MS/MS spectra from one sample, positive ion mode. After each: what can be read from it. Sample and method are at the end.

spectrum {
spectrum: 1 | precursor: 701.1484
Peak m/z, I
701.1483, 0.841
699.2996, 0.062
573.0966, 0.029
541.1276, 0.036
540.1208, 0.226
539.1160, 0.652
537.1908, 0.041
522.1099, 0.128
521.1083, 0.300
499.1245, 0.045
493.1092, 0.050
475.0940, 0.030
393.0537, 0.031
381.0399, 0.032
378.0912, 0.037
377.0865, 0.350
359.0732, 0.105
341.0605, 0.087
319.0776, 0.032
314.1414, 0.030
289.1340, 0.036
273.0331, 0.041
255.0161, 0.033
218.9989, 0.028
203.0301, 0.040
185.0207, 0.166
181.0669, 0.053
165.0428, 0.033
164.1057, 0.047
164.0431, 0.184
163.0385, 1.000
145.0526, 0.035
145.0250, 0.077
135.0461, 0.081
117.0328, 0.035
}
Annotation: Tentatively 3,4,5-tricaffeoylquinic acid, O=C(C=Cc1ccc(O)c(O)c1)OC1CC(O)(C(=O)O)CC(OC(=O)C=Cc2ccc(O)c(O)c2)C1OC(=O)C=Cc1ccc(O)c(O)c1 (C34H30O15, [M+Na]+). Confidence 0.52. tR 276 s.
Annotated peaks: 145.0250: C7H6NaO2+; 163.0385: C9H7O3+; 185.0207: C9H6NaO3+; 359.0732: C16H16NaO8+; 377.0865: C18H17O9+; 493.1092: C24H22NaO10+; 499.1245: C25H23O11+; 521.1083: C27H21O11+; 701.1483: C34H30NaO15+ (precursor)
Structure candidates for C34H30O15 [M+Na]+, most likely first: 3,4,5-tricaffeoylquinic acid, O=C(C=Cc1ccc(O)c(O)c1)OC1CC(O)(C(=O)O)CC(OC(=O)C=Cc2ccc(O)c(O)c2)C1OC(=O)C=Cc1ccc(O)c(O)c1 (0.52); 1,3,5-Tricaffeoylquinic acid, O=C(C=Cc1ccc(O)c(O)c1)OC1CC(OC(=O)C=Cc2ccc(O)c(O)c2)(C(=O)O)CC(OC(=O)C=Cc2ccc(O)c(O)c2)C1O (0.11); O=C(C=Cc1ccc(O)c(O)c1)OC1CC(OC(=O)C=Cc2ccc(O)c(O)c2)(C(=O)O)CC(O)C1OC(=O)C=Cc1ccc(O)c(O)c1 (0.05); O=C(C=Cc1ccc(O)c(O)c1)OC1CCC(O)(C(=O)O)C(OC(=O)C=Cc2ccc(O)c(O)c2)C1OC(=O)C=Cc1ccc(O)c(O)c1 (0.05); other (0.27)

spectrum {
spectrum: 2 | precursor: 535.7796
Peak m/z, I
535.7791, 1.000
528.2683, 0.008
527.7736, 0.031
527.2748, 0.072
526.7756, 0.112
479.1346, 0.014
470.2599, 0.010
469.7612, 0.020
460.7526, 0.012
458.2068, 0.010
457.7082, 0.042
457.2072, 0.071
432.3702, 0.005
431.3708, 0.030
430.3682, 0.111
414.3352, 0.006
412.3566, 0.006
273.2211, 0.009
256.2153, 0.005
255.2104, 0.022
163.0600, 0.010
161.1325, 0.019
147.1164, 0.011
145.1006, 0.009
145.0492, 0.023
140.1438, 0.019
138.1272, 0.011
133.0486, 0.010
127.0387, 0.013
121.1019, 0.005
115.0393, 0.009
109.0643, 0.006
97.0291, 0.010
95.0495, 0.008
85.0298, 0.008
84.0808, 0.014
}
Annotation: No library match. No confident formula. Low-mass fragments fit 161.1325 C12H17+, 147.1164 C11H15+, 145.1006 C11H13+, 140.1438 C9H18N+, 138.1272 C9H16N+, 127.0387 C6H7O3+, 115.0393 C5H7O3+, 95.0495 C6H7O+, 84.0808 C5H10N+. tR 283 s.

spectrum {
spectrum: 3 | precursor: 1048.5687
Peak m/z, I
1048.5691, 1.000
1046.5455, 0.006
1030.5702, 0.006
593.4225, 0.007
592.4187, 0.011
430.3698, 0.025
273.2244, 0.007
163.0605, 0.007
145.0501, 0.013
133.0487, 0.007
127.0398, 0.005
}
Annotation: Likely formula C51H85NO21 ([M+H]+, ion C51H86NO21+). Class: Steroids and steroid derivatives. A better scan would help confirm this. Confidence 0.77. tR 283 s.
Annotated peaks: 127.0398: C6H7O3+; 133.0487: C5H9O4+; 145.0501: C6H9O4+; 163.0605: C6H11O5+; 592.4187: C34H58NO7+; 593.4225: C31H61O10+; 1048.5691: C51H86NO21+ (precursor)

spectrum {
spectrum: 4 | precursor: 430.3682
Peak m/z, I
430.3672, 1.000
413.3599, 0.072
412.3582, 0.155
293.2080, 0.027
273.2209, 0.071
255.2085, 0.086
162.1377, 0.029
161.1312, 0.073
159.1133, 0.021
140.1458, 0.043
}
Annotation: Best ion formula, uncertain: C28H48NO2+. May be an in-source fragment. tR 284 s.

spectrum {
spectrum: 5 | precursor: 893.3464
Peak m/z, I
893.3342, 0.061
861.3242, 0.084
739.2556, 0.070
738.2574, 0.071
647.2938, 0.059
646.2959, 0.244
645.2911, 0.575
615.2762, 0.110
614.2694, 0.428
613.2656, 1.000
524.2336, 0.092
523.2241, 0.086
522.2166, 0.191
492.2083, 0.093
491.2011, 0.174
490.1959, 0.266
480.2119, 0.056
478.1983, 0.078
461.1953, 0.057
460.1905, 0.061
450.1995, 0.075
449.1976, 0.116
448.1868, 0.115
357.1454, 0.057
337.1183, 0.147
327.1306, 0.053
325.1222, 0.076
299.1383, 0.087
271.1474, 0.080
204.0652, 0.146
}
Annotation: Likely formula C44H52N4O16 ([M+H]+, ion C44H53N4O16+). Class: Tetrapyrroles and derivatives. Confidence 0.90. tR 291 s.
Annotated peaks: 204.0652: C11H10NO3+; 271.1474: C21H19+; 299.1383: C17H19N2O3+; 357.1454: C19H21N2O5+; 448.1868: C25H26N3O5+; 480.2119: C26H30N3O6+; 490.1959: C27H28N3O6+; 492.2083: C21H34NO12+; 522.2166: C22H36NO13+; 524.2336: C22H38NO13+; 739.2556: C38H43O15+; 893.3342: C44H53N4O16+ (precursor)
Structure candidates for C44H52N4O16 [M+H]+, most likely first: C=CC1=C(C)C(Cc2[nH]c(C3c4[nH]c(Cc5[nH]c(C=O)c(C)c5CCOC5OC(COC(=O)CC(=O)O)C(O)C(O)C5O)c(C)c4C(=O)C3C(=O)OC)c(CCC(=O)O)c2C)NC1=O (in silico) (0.15); other (0.85)

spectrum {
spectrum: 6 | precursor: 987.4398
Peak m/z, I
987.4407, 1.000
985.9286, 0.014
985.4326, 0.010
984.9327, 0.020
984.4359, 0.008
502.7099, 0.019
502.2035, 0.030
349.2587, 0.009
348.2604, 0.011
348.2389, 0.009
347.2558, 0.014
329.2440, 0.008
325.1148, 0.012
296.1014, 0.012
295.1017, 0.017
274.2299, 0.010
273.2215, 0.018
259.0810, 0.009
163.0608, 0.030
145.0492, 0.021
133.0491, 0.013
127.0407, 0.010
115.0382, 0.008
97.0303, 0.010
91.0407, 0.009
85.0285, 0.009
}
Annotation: Likely formula C45H72O22 ([M+Na]+, ion C45H72NaO22+). Another ion of the same compound would help confirm this. Confidence 0.88. tR 297 s.
Annotated peaks: 85.0285: C4H5O2+; 115.0382: C5H7O3+; 133.0491: C5H9O4+; 145.0492: C6H9O4+; 163.0608: C6H11O5+; 259.0810: C11H15O7+; 273.2215: C19H29O+; 274.2299: C19H30O+•; 295.1017: C11H19O9+; 296.1014: C16H17NaO4+•; 329.2440: C20H34NaO2+; 347.2558: C20H36NaO3+; 349.2587: C18H37O6+; 987.4407: C45H72NaO22+ (precursor)

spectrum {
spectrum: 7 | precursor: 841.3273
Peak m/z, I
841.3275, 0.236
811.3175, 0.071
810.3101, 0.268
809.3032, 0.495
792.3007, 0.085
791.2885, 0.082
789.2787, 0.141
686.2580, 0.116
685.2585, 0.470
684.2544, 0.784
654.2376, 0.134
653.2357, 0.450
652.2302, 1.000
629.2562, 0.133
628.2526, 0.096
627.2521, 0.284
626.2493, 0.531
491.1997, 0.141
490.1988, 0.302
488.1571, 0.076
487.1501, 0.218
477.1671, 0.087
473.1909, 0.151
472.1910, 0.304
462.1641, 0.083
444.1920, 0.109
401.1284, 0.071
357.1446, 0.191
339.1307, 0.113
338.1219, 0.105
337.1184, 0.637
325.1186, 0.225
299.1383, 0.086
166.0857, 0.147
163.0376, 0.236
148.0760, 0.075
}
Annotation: Best ion formula, uncertain: C44H49N4O13+. Confidence 0.50. tR 301 s.
Annotated peaks: 148.0760: C9H10NO+; 163.0376: C7H5N3O2+•; 166.0857: C9H12NO2+; 299.1383: C17H19N2O3+; 325.1186: C18H17N2O4+; 357.1446: C19H21N2O5+; 444.1920: C26H26N3O4+; 462.1641: C25H24N3O6+; 473.1909: C24H29N2O8+; 487.1501: C27H23N2O7+; 626.2493: C35H36N3O8+; 684.2544: C37H38N3O10+; 685.2585: C34H41N2O13+; 789.2787: C43H41N4O11+; 791.2885: C43H43N4O11+; 809.3032: C43H45N4O12+; 810.3101: C43H46N4O12+•; 811.3175: C43H47N4O12+; 841.3275: C44H49N4O13+ (precursor)

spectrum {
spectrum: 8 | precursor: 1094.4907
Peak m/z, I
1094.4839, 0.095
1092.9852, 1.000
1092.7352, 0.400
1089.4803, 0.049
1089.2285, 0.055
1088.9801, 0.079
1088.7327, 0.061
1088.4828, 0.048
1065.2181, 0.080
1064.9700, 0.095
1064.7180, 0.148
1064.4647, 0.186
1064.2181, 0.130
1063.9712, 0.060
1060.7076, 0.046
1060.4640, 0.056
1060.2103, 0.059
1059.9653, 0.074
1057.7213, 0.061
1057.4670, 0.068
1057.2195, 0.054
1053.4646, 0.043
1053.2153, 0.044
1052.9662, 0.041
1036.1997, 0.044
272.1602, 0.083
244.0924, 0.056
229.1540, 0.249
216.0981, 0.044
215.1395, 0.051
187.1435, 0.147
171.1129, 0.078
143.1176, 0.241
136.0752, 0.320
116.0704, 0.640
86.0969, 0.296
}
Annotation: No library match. No confident formula. Low-mass fragments fit 171.1129 C8H15N2O2+, 143.1176 C7H15N2O+, 116.0704 C5H10NO2+, 86.0969 C5H12N+. tR 316 s.

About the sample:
Source given for the study: food metagenome
Instrument: maXis
Preparation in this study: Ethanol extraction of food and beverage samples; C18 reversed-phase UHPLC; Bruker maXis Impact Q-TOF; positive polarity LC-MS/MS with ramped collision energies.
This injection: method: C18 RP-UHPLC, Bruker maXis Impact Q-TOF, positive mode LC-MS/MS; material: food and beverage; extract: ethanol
Title: Global Foodomics dataset 3500
Tags: food
MassIVE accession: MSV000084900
